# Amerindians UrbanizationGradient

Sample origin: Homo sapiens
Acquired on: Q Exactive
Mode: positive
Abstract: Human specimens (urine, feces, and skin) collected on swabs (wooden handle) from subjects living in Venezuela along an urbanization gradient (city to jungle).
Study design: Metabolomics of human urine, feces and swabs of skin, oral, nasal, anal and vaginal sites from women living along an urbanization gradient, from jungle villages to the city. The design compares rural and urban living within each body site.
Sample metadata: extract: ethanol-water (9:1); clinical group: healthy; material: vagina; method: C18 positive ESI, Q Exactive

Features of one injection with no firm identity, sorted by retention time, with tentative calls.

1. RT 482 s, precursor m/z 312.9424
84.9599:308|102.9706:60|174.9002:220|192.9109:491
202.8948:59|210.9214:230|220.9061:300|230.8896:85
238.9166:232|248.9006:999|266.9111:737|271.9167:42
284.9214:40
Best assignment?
Likely inorganic or metal-containing ion.

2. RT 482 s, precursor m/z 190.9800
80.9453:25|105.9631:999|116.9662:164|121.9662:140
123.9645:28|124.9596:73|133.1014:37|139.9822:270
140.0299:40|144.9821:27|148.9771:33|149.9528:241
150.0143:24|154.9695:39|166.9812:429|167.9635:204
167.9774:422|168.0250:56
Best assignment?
Likely inorganic or metal-containing ion.

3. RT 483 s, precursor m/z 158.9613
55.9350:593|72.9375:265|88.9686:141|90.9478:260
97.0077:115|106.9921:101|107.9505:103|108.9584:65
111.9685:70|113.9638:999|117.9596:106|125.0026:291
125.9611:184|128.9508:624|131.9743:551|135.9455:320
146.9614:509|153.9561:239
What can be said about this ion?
Likely inorganic or metal-containing ion.

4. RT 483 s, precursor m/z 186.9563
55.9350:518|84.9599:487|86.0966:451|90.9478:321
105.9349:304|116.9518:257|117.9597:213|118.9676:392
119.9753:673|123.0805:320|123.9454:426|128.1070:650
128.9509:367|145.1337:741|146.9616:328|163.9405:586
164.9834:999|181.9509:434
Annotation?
Likely inorganic or metal-containing ion.

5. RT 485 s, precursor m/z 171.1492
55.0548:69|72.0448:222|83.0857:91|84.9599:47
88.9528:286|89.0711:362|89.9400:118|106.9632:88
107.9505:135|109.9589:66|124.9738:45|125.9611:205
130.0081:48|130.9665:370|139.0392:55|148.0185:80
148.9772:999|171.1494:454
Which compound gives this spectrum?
Assigned ions: 89.0711 C3H9N2O+, 72.0448 C3H6NO+. Best ion formula, uncertain: C9H19N2O+. Some main peaks are unassigned, so the spectrum may be mixed.

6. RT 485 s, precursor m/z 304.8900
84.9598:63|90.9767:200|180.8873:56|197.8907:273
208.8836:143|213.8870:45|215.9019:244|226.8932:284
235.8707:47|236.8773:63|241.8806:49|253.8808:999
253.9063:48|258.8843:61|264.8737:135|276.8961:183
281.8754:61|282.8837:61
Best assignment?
Likely inorganic or metal-containing ion.

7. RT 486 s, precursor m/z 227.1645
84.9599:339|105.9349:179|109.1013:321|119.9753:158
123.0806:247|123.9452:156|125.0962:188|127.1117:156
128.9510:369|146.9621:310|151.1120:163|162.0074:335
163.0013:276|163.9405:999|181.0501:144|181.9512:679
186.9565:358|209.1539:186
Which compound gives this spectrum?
Fragments: 209.1539 C13H21O2+, 151.1120 C10H15O+, 127.1117 C8H15O+, 109.1013 C8H13+. Best ion formula, uncertain: C13H23O3+. Some main peaks are unassigned, so the spectrum may be mixed.

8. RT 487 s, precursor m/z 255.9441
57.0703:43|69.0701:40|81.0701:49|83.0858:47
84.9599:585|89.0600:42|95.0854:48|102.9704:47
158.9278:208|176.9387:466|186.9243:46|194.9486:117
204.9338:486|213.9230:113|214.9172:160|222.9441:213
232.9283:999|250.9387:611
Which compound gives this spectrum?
Likely inorganic or metal-containing ion.
